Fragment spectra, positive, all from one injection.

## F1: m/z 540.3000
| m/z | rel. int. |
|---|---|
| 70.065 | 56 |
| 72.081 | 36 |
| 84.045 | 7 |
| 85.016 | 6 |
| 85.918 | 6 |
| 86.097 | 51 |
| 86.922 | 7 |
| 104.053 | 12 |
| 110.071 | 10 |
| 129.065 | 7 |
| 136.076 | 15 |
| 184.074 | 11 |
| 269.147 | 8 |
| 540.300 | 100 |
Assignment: Fragments with one fitting formula: 86.097 C5H12N+, 84.045 C4H6NO+, 72.081 C4H10N+, 70.065 C4H8N+. Commonly read as 70.065 (proline immonium), though other structures fit. Retention time: 123 s.

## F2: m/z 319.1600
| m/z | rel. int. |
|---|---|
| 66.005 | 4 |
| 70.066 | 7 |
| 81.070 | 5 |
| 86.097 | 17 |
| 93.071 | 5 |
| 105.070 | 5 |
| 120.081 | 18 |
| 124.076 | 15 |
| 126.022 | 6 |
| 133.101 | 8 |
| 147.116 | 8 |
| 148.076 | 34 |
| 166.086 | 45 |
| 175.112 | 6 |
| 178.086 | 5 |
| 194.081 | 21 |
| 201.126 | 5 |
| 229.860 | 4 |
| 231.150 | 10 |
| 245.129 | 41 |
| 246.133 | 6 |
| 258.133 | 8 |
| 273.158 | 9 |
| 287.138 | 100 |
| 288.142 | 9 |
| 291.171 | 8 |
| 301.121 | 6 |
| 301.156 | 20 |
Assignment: Fragments with one fitting formula: 120.081 C8H10N+, 86.097 C5H12N+, 81.070 C6H9+, 70.066 C4H8N+. Commonly read as 120.081 (phenylalanine immonium), 86.097 (leucine or isoleucine immonium), though other structures fit. Retention time: 165 s.

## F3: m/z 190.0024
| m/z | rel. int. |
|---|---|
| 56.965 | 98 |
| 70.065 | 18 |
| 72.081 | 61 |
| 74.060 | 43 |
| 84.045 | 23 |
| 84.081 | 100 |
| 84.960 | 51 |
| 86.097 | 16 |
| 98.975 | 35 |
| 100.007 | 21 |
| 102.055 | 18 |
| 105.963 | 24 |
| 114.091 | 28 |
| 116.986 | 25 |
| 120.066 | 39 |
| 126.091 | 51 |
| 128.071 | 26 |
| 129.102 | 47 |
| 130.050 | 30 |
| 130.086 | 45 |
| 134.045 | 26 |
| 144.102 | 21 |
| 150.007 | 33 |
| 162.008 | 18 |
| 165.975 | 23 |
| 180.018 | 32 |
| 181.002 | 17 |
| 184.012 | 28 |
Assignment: Neutral losses: CO to 162.008. Retention time: 18 s.

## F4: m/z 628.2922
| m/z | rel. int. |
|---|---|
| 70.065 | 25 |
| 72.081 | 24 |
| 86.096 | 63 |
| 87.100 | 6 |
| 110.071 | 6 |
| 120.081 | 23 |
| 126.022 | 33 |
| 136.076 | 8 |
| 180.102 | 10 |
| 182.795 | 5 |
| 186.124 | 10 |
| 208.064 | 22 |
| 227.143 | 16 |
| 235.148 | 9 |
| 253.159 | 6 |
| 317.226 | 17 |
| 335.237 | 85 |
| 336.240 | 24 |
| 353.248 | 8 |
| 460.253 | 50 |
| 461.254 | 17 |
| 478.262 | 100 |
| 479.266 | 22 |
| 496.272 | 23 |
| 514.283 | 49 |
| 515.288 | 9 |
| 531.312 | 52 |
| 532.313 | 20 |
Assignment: Fragments with one fitting formula: 136.076 C8H10NO+, 120.081 C8H10N+, 110.071 C5H8N3+, 86.096 C5H12N+, 72.081 C4H10N+, 70.065 C4H8N+. Commonly read as 120.081 (phenylalanine immonium), 86.096 (leucine or isoleucine immonium), 70.065 (proline immonium), though other structures fit. Retention time: 178 s.

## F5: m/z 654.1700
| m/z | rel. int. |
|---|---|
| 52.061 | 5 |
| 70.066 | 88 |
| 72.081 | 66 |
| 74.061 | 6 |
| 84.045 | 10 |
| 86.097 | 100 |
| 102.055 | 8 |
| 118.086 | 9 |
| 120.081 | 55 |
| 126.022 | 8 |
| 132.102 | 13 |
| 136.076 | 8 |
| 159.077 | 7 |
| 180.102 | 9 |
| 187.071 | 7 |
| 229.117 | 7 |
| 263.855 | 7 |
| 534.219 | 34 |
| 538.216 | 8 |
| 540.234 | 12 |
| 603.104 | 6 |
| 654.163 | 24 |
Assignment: Fragments with one fitting formula: 136.076 C8H10NO+, 120.081 C8H10N+, 118.086 C5H12NO2+, 102.055 C4H8NO2+, 86.097 C5H12N+, 84.045 C4H6NO+, 74.061 C3H8NO+, 72.081 C4H10N+, 70.066 C4H8N+. Commonly read as 120.081 (phenylalanine immonium), 86.097 (leucine or isoleucine immonium), 70.066 (proline immonium), though other structures fit. Retention time: 176 s.

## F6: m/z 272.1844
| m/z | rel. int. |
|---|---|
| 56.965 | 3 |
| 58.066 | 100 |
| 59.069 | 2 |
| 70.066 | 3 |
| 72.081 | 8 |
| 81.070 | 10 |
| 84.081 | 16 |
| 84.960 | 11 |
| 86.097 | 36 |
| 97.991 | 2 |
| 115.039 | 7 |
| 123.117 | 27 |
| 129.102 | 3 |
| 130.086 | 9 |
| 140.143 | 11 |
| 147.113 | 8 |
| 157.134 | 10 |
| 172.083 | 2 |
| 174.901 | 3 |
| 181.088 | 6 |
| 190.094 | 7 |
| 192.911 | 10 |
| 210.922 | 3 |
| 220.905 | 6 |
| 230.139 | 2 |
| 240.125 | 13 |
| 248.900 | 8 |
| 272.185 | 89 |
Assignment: C14H26NO4+; most likely C14H25NO4 as [M+H]+. No structure assigned. This scan alone may not settle the call. (p = 0.80). Retention time: 109 s.
Candidates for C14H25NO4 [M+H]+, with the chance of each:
- CC1(C)CC(OC(=O)CCCC(=O)O)CC(C)(C)N1 (0.36)
- COC(=O)CCC(=O)OC1CC(C)(C)NC(C)(C)C1 (0.15)
- CC(CC(=O)OC1CC(C)(C)NC(C)(C)C1)C(=O)O (0.04)
- other (0.45)
Assigned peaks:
- 58.066 C3H8N+
- 72.081 C4H10N+
- 81.070 C6H9+
- 84.081 C5H10N+
- 86.097 C5H12N+
- 115.039 C5H7O3+
- 123.117 C9H15+
- 130.086 C6H12NO2+
- 140.143 C9H18N+
- 272.185 C14H26NO4+ precursor

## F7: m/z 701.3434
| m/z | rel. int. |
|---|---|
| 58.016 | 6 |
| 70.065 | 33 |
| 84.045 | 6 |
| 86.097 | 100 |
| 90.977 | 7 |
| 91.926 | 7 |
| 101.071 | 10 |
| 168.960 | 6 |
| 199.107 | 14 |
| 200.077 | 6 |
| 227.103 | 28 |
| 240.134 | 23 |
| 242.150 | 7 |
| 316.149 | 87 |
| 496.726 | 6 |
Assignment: Fragments with one fitting formula: 101.071 C4H9N2O+, 86.097 C5H12N+, 84.045 C4H6NO+, 70.065 C4H8N+. Commonly read as 86.097 (leucine or isoleucine immonium), 70.065 (proline immonium), though other structures fit. Retention time: 100 s.

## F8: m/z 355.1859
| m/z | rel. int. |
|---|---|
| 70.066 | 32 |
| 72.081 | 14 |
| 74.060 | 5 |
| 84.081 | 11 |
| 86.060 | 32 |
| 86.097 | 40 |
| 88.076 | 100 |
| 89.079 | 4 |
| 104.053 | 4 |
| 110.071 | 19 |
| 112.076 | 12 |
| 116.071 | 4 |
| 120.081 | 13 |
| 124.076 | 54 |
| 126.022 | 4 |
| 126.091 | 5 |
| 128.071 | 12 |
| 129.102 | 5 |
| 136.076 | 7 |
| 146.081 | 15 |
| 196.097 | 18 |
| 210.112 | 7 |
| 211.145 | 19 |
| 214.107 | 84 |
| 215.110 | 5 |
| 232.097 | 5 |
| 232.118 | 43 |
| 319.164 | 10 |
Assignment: Formula candidates: C17H27N2O6+ (93% of fragment height). Assuming C17H27N2O6+: peaks explained: 319.164 C17H23N2O4+, 232.118 C10H18NO5+, 214.107 C10H16NO4+, 211.145 C11H19N2O2+, 210.112 C11H16NO3+, 196.097 C10H14NO3+, 146.081 C6H12NO3+, 136.076 C8H10NO+, 129.102 C6H13N2O+, 128.071 C6H10NO2+, 126.091 C7H12NO+, 124.076 C7H10NO+, 120.081 C8H10N+, 116.071 C5H10NO2+, 112.076 C6H10NO+, 88.076 C4H10NO+, 86.097 C5H12N+, 86.060 C4H8NO+, 84.081 C5H10N+, 74.060 C3H8NO+, 72.081 C4H10N+, 70.066 C4H8N+. Retention time: 121 s.

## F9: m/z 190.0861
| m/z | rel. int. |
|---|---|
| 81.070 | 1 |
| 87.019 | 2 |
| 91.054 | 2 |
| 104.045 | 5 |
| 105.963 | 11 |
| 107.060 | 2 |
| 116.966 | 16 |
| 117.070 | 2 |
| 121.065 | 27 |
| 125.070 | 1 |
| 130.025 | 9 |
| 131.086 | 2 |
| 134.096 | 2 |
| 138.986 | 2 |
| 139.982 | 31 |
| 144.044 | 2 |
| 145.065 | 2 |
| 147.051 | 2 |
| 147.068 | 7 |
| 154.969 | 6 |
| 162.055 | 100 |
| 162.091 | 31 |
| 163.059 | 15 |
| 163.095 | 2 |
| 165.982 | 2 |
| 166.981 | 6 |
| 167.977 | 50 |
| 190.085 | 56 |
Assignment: Ion formula probably C11H12NO2+. The call may need more than this one scan. (p = 0.83). Retention time: 158 s.
Assigned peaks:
- 121.065 C8H9O+ (loss of C3H3NO)
- 162.055 C9H8NO2+ (loss of C2H4)
- 162.091 C10H12NO+ (loss of CO)
- 190.085 C11H12NO2+ precursor

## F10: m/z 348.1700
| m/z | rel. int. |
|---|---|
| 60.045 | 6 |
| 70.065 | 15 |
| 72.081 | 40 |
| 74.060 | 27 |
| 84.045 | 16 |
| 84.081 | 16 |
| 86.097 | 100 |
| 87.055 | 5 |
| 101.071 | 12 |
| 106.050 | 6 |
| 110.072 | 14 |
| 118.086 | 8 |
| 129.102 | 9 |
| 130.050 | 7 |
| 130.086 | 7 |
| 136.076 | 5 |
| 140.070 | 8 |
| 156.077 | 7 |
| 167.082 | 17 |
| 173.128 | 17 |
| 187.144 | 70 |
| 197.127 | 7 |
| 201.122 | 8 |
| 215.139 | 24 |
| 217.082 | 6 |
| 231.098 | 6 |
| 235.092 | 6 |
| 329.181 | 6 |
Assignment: Fragments with one fitting formula: 167.082 C8H11N2O2+, 130.050 C5H8NO3+, 129.102 C6H13N2O+, 118.086 C5H12NO2+, 106.050 C3H8NO3+, 101.071 C4H9N2O+, 87.055 C3H7N2O+, 86.097 C5H12N+, 84.081 C5H10N+, 84.045 C4H6NO+, 74.060 C3H8NO+, 72.081 C4H10N+, 70.065 C4H8N+, 60.045 C2H6NO+. Commonly read as 86.097 (leucine or isoleucine immonium), 84.081 (lysine or pipecolate immonium), 84.045 (glutamate or glutamine fragment), though other structures fit. Formula candidates: C13H26N5O4S+ (100% of fragment height). Retention time: 29 s.

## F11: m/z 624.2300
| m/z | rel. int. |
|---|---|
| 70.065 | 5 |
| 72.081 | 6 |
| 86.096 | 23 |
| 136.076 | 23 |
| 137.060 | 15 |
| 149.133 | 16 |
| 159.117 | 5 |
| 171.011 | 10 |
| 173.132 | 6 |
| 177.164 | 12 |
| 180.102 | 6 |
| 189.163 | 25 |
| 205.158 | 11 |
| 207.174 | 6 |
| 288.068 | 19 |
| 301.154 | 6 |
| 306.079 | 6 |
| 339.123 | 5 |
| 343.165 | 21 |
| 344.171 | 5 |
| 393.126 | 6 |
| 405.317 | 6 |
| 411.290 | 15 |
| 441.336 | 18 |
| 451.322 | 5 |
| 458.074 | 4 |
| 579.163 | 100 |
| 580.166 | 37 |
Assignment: Fragments with one fitting formula: 173.132 C13H17+, 159.117 C12H15+, 149.133 C11H17+, 86.096 C5H12N+, 72.081 C4H10N+. Commonly read as 86.096 (leucine or isoleucine immonium), though other structures fit. Retention time: 196 s.

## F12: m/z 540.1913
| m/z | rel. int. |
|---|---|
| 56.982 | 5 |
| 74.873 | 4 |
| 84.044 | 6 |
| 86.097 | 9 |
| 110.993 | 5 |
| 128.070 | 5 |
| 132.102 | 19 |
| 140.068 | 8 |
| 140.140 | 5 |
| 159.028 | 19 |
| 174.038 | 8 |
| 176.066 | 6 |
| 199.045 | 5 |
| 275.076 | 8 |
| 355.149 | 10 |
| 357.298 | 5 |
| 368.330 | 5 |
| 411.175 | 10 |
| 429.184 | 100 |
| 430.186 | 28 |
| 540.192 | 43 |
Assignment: Fragments with one fitting formula: 132.102 C6H14NO2+, 86.097 C5H12N+, 84.044 C4H6NO+. Retention time: 23 s.

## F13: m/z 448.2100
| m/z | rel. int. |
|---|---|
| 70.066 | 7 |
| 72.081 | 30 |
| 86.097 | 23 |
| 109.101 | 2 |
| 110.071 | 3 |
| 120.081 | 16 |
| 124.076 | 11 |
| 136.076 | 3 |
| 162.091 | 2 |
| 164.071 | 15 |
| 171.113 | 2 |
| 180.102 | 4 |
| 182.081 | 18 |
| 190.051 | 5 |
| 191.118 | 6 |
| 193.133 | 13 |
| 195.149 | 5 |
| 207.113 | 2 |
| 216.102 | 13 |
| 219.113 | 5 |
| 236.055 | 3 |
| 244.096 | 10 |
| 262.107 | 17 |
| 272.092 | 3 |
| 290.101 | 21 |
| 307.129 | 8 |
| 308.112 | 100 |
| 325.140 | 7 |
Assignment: Ion formula probably C22H30N3O7+. This scan alone may not settle the call. (p = 0.75). Retention time: 164 s.
Assigned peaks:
- 70.066 C4H8N+
- 72.081 C4H10N+
- 86.097 C5H12N+
- 120.081 C8H10N+
- 124.076 C7H10NO+
- 164.071 C9H10NO2+
- 180.102 C10H14NO2+
- 182.081 C9H12NO3+
- 190.051 C10H8NO3+
- 191.118 C11H15N2O+
- 193.133 C11H17N2O+
- 195.149 C11H19N2O+
- 216.102 C13H14NO2+
- 219.113 C12H15N2O2+
- 244.096 C14H14NO3+
- 262.107 C14H16NO4+
- 290.101 C15H16NO5+
- 307.129 C15H19N2O5+
- 308.112 C15H18NO6+
- 325.140 C15H21N2O6+

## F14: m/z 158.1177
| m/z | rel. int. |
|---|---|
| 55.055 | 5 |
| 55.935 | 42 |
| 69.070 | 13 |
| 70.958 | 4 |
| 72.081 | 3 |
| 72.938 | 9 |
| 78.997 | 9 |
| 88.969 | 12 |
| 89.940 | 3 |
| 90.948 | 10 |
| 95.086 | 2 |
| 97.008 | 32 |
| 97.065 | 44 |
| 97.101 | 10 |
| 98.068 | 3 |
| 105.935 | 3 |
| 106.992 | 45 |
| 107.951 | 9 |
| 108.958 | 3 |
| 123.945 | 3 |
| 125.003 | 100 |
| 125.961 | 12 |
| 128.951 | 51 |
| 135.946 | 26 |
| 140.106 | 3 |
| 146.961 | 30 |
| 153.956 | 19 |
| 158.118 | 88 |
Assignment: Ion formula probably C8H16NO2+. The call may need more than this one scan. Some main peaks are unassigned, so the spectrum may be mixed. Retention time: 106 s.

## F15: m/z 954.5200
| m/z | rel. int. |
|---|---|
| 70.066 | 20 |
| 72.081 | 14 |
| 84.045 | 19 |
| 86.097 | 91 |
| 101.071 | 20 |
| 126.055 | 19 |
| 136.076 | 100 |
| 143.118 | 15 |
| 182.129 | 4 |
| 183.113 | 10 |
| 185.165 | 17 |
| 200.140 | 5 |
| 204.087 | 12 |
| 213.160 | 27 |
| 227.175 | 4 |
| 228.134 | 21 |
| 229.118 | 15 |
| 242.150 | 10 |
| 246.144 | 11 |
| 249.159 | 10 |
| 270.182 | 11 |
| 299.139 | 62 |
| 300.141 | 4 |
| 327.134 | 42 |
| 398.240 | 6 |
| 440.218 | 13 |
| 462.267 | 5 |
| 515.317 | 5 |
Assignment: Fragments with one fitting formula: 143.118 C7H15N2O+, 101.071 C4H9N2O+, 86.097 C5H12N+, 84.045 C4H6NO+, 72.081 C4H10N+, 70.066 C4H8N+. Commonly read as 86.097 (leucine or isoleucine immonium), 84.045 (glutamate or glutamine fragment), 70.066 (proline immonium), though other structures fit. Retention time: 188 s.

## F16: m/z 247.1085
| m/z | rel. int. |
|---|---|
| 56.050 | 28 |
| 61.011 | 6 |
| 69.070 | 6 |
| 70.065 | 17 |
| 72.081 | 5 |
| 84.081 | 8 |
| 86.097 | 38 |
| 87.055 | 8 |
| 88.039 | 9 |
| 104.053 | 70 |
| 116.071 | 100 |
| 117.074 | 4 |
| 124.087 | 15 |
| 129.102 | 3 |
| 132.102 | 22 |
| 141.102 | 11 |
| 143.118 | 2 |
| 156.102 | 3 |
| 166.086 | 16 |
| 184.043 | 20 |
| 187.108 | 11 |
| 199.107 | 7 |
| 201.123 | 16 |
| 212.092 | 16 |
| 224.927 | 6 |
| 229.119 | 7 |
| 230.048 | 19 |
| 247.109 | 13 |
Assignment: Fragments with one fitting formula: 124.087 C6H10N3+, 88.039 C3H6NO2+, 87.055 C3H7N2O+, 84.081 C5H10N+, 72.081 C4H10N+, 70.065 C4H8N+, 69.070 C5H9+, 56.050 C3H6N+. Commonly read as 70.065 (proline immonium), though other structures fit. Retention time: 37 s.

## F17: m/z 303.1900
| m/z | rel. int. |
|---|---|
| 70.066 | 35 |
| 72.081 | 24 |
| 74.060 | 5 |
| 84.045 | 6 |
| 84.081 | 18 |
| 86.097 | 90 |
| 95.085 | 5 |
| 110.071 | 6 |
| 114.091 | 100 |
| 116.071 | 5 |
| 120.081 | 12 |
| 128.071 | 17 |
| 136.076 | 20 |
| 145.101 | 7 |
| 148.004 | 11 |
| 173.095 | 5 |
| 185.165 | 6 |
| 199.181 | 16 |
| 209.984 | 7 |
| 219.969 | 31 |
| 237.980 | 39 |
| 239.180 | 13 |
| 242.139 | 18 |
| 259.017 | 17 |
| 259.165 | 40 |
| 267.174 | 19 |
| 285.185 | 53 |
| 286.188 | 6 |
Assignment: Fragments with one fitting formula: 145.101 C11H13+, 128.071 C6H10NO2+, 120.081 C8H10N+, 116.071 C5H10NO2+, 114.091 C6H12NO+, 86.097 C5H12N+, 84.081 C5H10N+, 84.045 C4H6NO+, 72.081 C4H10N+, 70.066 C4H8N+. Commonly read as 86.097 (leucine or isoleucine immonium), 84.081 (lysine or pipecolate immonium), 70.066 (proline immonium), though other structures fit. Retention time: 93 s.

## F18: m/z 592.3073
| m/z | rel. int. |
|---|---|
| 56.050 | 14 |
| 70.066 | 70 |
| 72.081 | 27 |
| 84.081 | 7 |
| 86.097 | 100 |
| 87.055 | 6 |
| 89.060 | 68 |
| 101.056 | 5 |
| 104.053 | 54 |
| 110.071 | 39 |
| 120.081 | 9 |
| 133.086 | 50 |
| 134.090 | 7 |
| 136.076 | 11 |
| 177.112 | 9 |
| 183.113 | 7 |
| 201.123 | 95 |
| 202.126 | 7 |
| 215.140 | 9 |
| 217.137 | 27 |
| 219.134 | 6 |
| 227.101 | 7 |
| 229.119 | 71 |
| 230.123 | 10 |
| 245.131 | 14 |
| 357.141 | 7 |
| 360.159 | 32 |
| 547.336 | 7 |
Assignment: Fragments with one fitting formula: 133.086 C6H13O3+, 120.081 C8H10N+, 89.060 C4H9O2+, 87.055 C3H7N2O+, 86.097 C5H12N+, 84.081 C5H10N+, 72.081 C4H10N+, 70.066 C4H8N+, 56.050 C3H6N+. Commonly read as 133.086 (polyethylene glycol unit), 89.060 (polyethylene glycol unit), 86.097 (leucine or isoleucine immonium), though other structures fit. Retention time: 145 s.

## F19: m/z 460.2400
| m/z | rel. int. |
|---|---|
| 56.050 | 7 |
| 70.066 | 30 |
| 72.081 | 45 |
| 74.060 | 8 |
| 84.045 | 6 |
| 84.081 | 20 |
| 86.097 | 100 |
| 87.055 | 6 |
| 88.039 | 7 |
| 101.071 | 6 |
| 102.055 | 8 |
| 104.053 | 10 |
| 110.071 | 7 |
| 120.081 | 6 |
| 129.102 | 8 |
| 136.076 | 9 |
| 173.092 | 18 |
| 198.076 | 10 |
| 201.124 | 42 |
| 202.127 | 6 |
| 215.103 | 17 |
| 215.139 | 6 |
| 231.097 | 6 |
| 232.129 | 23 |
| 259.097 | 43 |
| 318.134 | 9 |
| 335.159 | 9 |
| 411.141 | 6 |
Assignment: C19H34N5O8+; most likely C19H33N5O8 as [M+H]+. No structure assigned. This scan alone may not settle the call. (p = 0.84). Retention time: 115 s.
Assigned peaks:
- 56.050 C3H6N+
- 70.066 C4H8N+
- 72.081 C4H10N+
- 74.060 C3H8NO+
- 84.045 C4H6NO+
- 84.081 C5H10N+
- 86.097 C5H12N+
- 87.055 C3H7N2O+
- 88.039 C3H6NO2+
- 101.071 C4H9N2O+
- 102.055 C4H8NO2+
- 110.071 C5H8N3+
- 120.081 C8H10N+
- 129.102 C6H13N2O+
- 136.076 C8H10NO+
- 173.092 C7H13N2O3+
- 198.076 C9H12NO4+
- 201.124 C9H17N2O3+
- 215.103 C9H15N2O4+
- 215.139 C10H19N2O3+
- 231.097 C9H15N2O5+
- 232.129 C9H18N3O4+
- 318.134 C17H20NO5+
- 335.159 C17H23N2O5+

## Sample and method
Organism or sample type: Mus musculus
Acquired on: Q Exactive
Preparation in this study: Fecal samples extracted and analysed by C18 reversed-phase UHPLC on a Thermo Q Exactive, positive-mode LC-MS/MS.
Sample: method: C18 RP UHPLC, Q Exactive, positive mode; latitude and longitude as deposited: 42.06 N, 87.67 W; time: day 4 of sleep disruption; treatment: control (no sleep disruption); material: feces; medium: high-fat diet; strain: C57BL/6N
Project: ONR MouseStudy
Repository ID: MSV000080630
